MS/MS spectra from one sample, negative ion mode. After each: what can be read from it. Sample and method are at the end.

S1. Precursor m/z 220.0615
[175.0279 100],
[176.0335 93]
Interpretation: C11H10NO4-; most likely C11H11NO4 as [M-H]-. No structure assigned. It comes off at 148 s. Collision energy 30.
Assigned peaks: 175.0279 C9H5NO3-•

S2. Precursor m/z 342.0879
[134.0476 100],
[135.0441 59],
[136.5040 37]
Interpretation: Likely 5'-methylthioadenosine, CSCC1OC(n2cnc3c(N)ncnc32)C(O)C1O or a close isomer (C11H15N5O3S, [M+HCOO]-). A better scan would help confirm this. It comes off at 149 s. Collision energy 30.
Assigned peaks: 135.0441 C8H7O2-; 134.0476 C5H4N5-

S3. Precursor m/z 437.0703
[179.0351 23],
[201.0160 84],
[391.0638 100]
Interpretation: Composition C17H18NaO12-; not identified further. Another ion of the same compound would help confirm this. It comes off at 149 s. Collision energy 30.
Assigned peaks: 391.0638 C16H16NaO10-; 201.0160 C9H6NaO4-; 179.0351 C9H7O4-

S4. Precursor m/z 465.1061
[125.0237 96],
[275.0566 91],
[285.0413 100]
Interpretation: C21H21O12-; most likely C21H22O12 as [M-H]-. No structure assigned. It comes off at 150 s. Collision energy 30.
Assigned peaks: 285.0413 C15H9O6-; 275.0566 C14H11O6-; 125.0237 C6H5O3-

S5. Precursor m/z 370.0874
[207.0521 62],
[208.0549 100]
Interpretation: Composition C16H17O10-; not identified further. What was isolated is the M+1 isotope of that ion. It comes off at 151 s. Collision energy 30.

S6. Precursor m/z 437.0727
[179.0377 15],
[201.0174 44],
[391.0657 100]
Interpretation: Ion formula probably C17H18NaO12-. Another ion of the same compound would help confirm this. It comes off at 151 s. Collision energy 30.
Assigned peaks: 391.0657 C16H16NaO10-; 201.0174 C9H6NaO4-

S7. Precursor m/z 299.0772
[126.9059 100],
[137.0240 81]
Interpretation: Composition C13H15O8-; not identified further. A better scan would help confirm this. Some main peaks are unassigned, so the spectrum may be mixed. It comes off at 152 s. Collision energy 30.

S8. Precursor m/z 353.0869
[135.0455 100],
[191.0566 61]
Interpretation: [M-H]- of C16H18O9: Chlorogenic Acid, O=C(C=Cc1ccc(O)c(O)c1)OC1CC(O)(C(=O)O)CC(O)C1O, or an isomer much like it. It comes off at 155 s. Collision energy 30.
Chance of each structure for C16H18O9 [M-H]-: Chlorogenic Acid, O=C(C=Cc1ccc(O)c(O)c1)OC1CC(O)(C(=O)O)CC(O)C1O, p=46%; Cryptochlorogenic acid, O=C(C=Cc1ccc(O)c(O)c1)OC1C(O)CC(O)(C(=O)O)CC1O, p=12%; none of these, p=42%
Assigned peaks: 191.0566 C7H11O6-; 135.0455 C8H7O2-

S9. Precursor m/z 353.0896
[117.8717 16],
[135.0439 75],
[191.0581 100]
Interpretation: Composition C16H17O9-; not identified further. A better scan would help confirm this. Some main peaks are unassigned, so the spectrum may be mixed. It comes off at 157 s. Collision energy 30.

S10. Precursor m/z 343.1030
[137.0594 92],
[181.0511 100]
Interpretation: Ion formula probably C15H19O9-. It comes off at 158 s. Collision energy 30.
Assigned peaks: 181.0511 C9H9O4-

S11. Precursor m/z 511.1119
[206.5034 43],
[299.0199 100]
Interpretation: Composition C22H23O14-; not identified further. A better scan would help confirm this. It comes off at 160 s. Collision energy 30.

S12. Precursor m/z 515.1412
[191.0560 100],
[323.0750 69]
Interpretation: Ion formula probably C22H27O14-. It comes off at 161 s. Collision energy 30.
Assigned peaks: 191.0560 C7H11O6-

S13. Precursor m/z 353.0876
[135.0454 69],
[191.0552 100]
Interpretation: [M-H]- of C16H18O9, probably Chlorogenic Acid, O=C(C=Cc1ccc(O)c(O)c1)OC1CC(O)(C(=O)O)CC(O)C1O. Likely class: Cinnamic acids and derivatives. It comes off at 165 s. Collision energy 30.
Chance of each structure for C16H18O9 [M-H]-: Chlorogenic Acid, O=C(C=Cc1ccc(O)c(O)c1)OC1CC(O)(C(=O)O)CC(O)C1O, p=84%; Cryptochlorogenic acid, O=C(C=Cc1ccc(O)c(O)c1)OC1C(O)CC(O)(C(=O)O)CC1O, p=4%; none of these, p=12%
Assigned peaks: 191.0552 C7H11O6- quinate; 135.0454 C8H7O2- from *C=Cc1ccc(O)c(O)c1

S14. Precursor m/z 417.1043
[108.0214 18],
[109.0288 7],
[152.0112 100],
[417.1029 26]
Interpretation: Tentatively O=C(O)c1cc(OC2OCC(O)C(O)C2OC2OCC(O)(CO)C2O)ccc1O or a related isomer (C17H22O12, [M-H]-). It comes off at 167 s. Collision energy 30.
Chance of each structure for C17H22O12 [M-H]-: O=C(O)c1cc(OC2OCC(O)C(O)C2OC2OCC(O)(CO)C2O)ccc1O, p=30%; none of these, p=70%
Assigned peaks: 417.1029 precursor; 152.0112 C7H4O4-•; 109.0288 C6H5O2-; 108.0214 C6H4O2-•

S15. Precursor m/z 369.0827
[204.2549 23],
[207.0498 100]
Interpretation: Composition C16H17O10-; not identified further. A better scan would help confirm this. It comes off at 169 s. Collision energy 30.

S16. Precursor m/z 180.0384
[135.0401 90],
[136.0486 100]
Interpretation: Ion formula probably C9H7O4-. What was isolated is the M+1 isotope of that ion. It comes off at 170 s. Collision energy 30.

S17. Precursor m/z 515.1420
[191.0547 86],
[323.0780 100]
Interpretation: Ion formula probably C22H27O14-. It comes off at 171 s. Collision energy 30.
Assigned peaks: 323.0780 C15H15O8-

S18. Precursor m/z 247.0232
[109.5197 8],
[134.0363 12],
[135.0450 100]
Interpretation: C10H8NaO6-; most likely C9H8O4 as [M-H+HCOONa]-. No structure assigned. Another ion of the same compound would help confirm this. It comes off at 171 s. Collision energy 30.
Assigned peaks: 135.0450 C8H7O2-; 134.0363 C8H6O2-•

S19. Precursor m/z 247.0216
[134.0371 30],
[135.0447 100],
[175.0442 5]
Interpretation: Ion formula probably C10H8NaO6-. Another ion of the same compound would help confirm this. It comes off at 173 s. Collision energy 30.
Assigned peaks: 135.0447 C8H7O2-; 134.0371 C8H6O2-•

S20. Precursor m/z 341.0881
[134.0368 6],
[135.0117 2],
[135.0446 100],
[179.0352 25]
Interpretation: Likely Caffeic acid 3-glucoside, O=C(O)C=Cc1ccc(O)c(OC2OC(CO)C(O)C(O)C2O)c1 or a close isomer (C15H18O9, [M-H]-). It comes off at 175 s. Collision energy 30.
Chance of each structure for C15H18O9 [M-H]-: Glucocaffeic acid, O=C(O)C=Cc1ccc(OC2OC(CO)C(O)C(O)C2O)c(O)c1, p=10%; Caffeic acid hexoside, O=C(C=Cc1ccc(O)c(O)c1)OC1OC(CO)C(O)C(O)C1O, p=10%; Caffeic acid 3-glucoside, O=C(O)C=Cc1ccc(O)c(OC2OC(CO)C(O)C(O)C2O)c1, p=6%; none of these, p=74%
Assigned peaks: 179.0352 C9H7O4-; 135.0446 C8H7O2-

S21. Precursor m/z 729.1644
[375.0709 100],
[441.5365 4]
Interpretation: Composition C32H34NaO18-; not identified further. Another ion of the same compound would help confirm this. It comes off at 176 s. Collision energy 30.

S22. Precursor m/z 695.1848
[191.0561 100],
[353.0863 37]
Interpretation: C31H35O18-; most likely C31H36O18 as [M-H]-. No structure assigned. A better scan would help confirm this. It comes off at 176 s. Collision energy 30.
Assigned peaks: 353.0863 C16H17O9-; 191.0561 C7H11O6-

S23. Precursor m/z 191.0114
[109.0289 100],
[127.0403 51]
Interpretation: Ion formula probably C7H8ClO4-. The spectrum may be mixed. It comes off at 181 s. Collision energy 30.
Assigned peaks: 127.0403 C6H7O3-; 109.0289 C6H5O2-

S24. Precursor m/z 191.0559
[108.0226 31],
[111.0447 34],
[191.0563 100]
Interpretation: Composition C7H11O6-; not identified further. A better scan would help confirm this. It comes off at 181 s. Collision energy 30.
Chance of each structure: Conduritol, OC1C=CC(O)C(O)C1O as [M+HCOO]-, p=30%; Quinic acid, O=C(O)C1(O)CC(O)C(O)C(O)C1 as [M-H]-, p=21%; 4-hydroxymethylcyclopent-4-ene-1,2,3-triol, OCC1=CC(O)C(O)C1O as [M+HCOO]-, p=4%; 7-oxabicyclo[4.1.0]heptane-2,3,5-triol, OC1CC(O)C2OC2C1O as [M+HCOO]-, p=3%; none of these, p=42%
Assigned peaks: 191.0563 precursor; 111.0447 C6H7O2-; 108.0226 C6H4O2-•

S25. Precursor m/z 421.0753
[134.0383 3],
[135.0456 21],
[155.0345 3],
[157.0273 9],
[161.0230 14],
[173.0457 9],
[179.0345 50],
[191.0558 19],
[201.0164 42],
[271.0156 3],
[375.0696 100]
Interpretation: Ion formula probably C17H18NaO11-. Another ion of the same compound would help confirm this. It comes off at 184 s. Collision energy 30.
Assigned peaks: 375.0696 C16H16NaO9-; 201.0164 C9H6NaO4-; 191.0558 C7H11O6-; 179.0345 C9H7O4-; 173.0457 C7H9O5-; 157.0273 C8H6NaO2-; 135.0456 C8H7O2-

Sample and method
Sample origin: Ipomoea batatas
Mass spectrometer: Shimadzu LCMS-9030
Preparation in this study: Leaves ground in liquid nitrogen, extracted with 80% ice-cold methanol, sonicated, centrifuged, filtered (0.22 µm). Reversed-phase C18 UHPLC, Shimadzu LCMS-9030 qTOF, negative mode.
Material: leaves
Strain: Atacama
Method: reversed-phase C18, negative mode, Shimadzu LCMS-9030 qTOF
Extract: 80% methanol
Sample metadata: number: 4
Title: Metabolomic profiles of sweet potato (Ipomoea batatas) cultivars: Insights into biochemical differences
